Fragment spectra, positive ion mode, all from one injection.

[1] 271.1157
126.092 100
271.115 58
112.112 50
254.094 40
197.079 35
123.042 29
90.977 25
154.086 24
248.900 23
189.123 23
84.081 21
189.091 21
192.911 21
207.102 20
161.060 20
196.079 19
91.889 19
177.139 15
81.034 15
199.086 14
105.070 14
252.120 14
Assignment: Fragments with one fitting formula: 154.086 C8H12NO2+, 126.092 C7H12NO+, 112.112 C7H14N+, 105.070 C8H9+, 84.081 C5H10N+, 81.034 C5H5O+. No formula scored well. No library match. RT = 2.5 min

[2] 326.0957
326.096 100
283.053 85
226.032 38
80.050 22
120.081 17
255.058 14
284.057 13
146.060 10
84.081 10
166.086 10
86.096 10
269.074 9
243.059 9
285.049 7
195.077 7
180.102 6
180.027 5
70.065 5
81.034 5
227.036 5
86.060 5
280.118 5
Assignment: Best ion formula, uncertain: C17H16N3O2S+. RT = 2.5 min.
Annotated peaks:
  70.065: C4H8N+
  80.050: C5H6N+
  81.034: C5H5O+
  84.081: C5H10N+
  86.060: C4H8NO+
  120.081: C8H10N+
  146.060: C9H8NO+
  166.086: C9H12NO2+
  226.032: C13H8NOS+
  243.059: C13H11N2OS+ (loss of C4H5NO)
  255.058: C14H11N2OS+ (loss of C3H5NO)
  269.074: C15H13N2OS+ (loss of C2H3NO)
  283.053: C15H11N2O2S+ (loss of C2H5N)
  326.096: C17H16N3O2S+ (precursor)

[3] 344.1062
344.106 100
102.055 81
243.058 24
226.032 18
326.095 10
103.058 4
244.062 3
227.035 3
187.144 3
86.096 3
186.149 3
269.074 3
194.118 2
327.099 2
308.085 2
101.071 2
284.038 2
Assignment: Best ion formula, uncertain: C17H18N3O3S+. RT = 2.5 min.
Annotated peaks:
  102.055: C4H8NO2+
  226.032: C13H8NOS+
  243.058: C13H11N2OS+
  326.095: C17H16N3O2S+ (loss of H2O)
  344.106: C17H18N3O3S+ (precursor)

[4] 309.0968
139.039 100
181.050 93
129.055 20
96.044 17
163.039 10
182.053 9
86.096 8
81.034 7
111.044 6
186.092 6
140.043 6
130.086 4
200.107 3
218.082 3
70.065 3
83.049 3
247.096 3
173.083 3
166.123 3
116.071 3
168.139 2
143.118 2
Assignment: Best ion formula, uncertain: C15H17O7+. RT = 2.5 min.
Annotated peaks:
  81.034: C5H5O+
  111.044: C6H7O2+
  129.055: C6H9O3+
  139.039: C7H7O3+
  163.039: C9H7O3+
  181.050: C9H9O4+

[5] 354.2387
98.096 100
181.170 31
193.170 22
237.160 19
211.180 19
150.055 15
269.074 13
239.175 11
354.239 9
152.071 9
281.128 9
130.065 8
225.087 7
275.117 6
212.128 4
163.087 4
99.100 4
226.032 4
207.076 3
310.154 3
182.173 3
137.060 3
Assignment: Likely formula C18H31N3O4 ([M+H]+, ion C18H32N3O4+). RT = 2.5 min.
Annotated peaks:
  98.096: C6H12N+
  130.065: C9H8N+
  150.055: C8H8NO2+
  152.071: C8H10NO2+
  181.170: C11H21N2+
  193.170: C12H21N2+
  211.180: C12H23N2O+
  225.087: C10H13N2O4+
  237.160: C13H21N2O2+
  239.175: C13H23N2O2+
  354.239: C18H32N3O4+ (precursor)

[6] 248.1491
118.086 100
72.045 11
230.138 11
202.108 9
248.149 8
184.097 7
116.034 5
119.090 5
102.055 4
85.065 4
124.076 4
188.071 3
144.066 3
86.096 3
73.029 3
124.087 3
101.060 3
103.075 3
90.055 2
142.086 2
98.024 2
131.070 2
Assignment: [M+H]+ of C11H21NO5, probably CCOC(=O)CCNC(=O)C(O)C(C)(C)CO. RT = 2.5 min.
Possible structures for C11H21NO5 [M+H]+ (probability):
  CCOC(=O)CCNC(=O)C(O)C(C)(C)CO 74%
  something else 26%
Annotated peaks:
  72.045: C3H6NO+
  85.065: C5H9O+
  102.055: C4H8NO2+
  116.034: C4H6NO3+
  118.086: C5H12NO2+ (*NCCC(=O)OCC)
  184.097: C9H14NO3+ (loss of C2H8O2)
  202.108: C9H16NO4+ (loss of C2H6O)
  230.138: C11H20NO4+ (loss of H2O)
  248.149: C11H22NO5+ (precursor)

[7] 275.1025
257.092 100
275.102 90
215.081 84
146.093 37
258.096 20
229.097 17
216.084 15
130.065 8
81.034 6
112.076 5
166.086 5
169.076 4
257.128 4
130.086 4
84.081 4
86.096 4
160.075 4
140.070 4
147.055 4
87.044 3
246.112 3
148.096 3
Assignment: Likely formula C14H14N2O4 ([M+H]+, ion C14H15N2O4+). This scan alone may not settle the call. RT = 2.5 min.
Annotated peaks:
  81.034: C5H5O+
  112.076: C6H10NO+
  130.065: C9H8N+
  166.086: C9H12NO2+
  169.076: C11H9N2+
  215.081: C12H11N2O2+ (loss of C2H4O2)
  229.097: C13H13N2O2+ (loss of CH2O2)
  257.092: C14H13N2O3+ (loss of H2O)
  275.102: C14H15N2O4+ (precursor)

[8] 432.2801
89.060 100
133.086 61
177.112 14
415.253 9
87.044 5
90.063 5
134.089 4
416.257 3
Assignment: [M+NH4]+ of C18H38O10, probably Nonaethylene glycol, OCCOCCOCCOCCOCCOCCOCCOCCOCCO. RT = 2.5 min.
Possible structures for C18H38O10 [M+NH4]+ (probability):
  Nonaethylene glycol, OCCOCCOCCOCCOCCOCCOCCOCCOCCO 88%
  something else 12%
Annotated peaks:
  87.044: C4H7O2+
  89.060: C4H9O2+ (*CCOCCO)
  133.086: C6H13O3+ (*CCOCCOCCO)
  177.112: C8H17O4+ (*CCOCCOCCOCCO)
  415.253: C18H39O10+ (loss of NH3)

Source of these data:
Source: Homo sapiens
Instrument: Q Exactive
Clinical group: schizophrenia
Material: stool
Method: positive mode, Q Exactive
Title: Schizophrenia and aging study
Keywords: Metabolomics, Stool, LC/MS
